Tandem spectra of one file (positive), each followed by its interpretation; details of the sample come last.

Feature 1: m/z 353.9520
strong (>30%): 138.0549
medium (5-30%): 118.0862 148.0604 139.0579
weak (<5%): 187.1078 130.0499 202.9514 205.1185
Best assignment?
Fragments with one fitting formula: 148.0604 C5H10NO4+, 138.0549 C7H8NO2+, 118.0862 C5H12NO2+. Formula: undetermined. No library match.

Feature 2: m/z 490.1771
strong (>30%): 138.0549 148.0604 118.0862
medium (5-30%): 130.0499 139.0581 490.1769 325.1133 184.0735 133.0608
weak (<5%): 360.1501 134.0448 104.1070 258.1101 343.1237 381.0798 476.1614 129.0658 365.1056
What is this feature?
Fragments with one fitting formula: 148.0604 C5H10NO4+, 138.0549 C7H8NO2+, 130.0499 C5H8NO3+, 118.0862 C5H12NO2+. Formula: undetermined. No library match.

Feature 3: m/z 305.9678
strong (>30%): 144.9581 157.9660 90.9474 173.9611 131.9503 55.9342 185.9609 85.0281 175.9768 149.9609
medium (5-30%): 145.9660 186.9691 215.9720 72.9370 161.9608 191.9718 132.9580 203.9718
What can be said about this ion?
Reads as inorganic or metal-containing ion.

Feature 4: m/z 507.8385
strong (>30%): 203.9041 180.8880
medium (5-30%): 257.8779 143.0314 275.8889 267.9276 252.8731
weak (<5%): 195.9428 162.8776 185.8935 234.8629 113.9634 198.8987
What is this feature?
Reads as inorganic or metal-containing ion.

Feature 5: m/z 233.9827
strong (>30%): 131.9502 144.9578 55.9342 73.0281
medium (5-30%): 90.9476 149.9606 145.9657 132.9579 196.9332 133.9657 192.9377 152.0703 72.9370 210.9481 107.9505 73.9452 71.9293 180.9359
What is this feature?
Reads as inorganic or metal-containing ion.

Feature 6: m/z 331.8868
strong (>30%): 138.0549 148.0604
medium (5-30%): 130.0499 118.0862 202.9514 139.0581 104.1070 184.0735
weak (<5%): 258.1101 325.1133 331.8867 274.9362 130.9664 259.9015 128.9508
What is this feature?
Reads as inorganic or metal-containing ion. A better scan would help confirm this.

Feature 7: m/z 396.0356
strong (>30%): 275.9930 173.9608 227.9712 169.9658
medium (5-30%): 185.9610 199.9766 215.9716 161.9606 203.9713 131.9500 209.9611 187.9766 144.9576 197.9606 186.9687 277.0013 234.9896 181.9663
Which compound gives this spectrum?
Reads as inorganic or metal-containing ion.

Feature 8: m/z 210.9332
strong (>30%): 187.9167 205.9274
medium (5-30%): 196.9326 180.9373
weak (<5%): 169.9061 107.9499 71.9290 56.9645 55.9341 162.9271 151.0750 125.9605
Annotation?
Reads as inorganic or metal-containing ion.
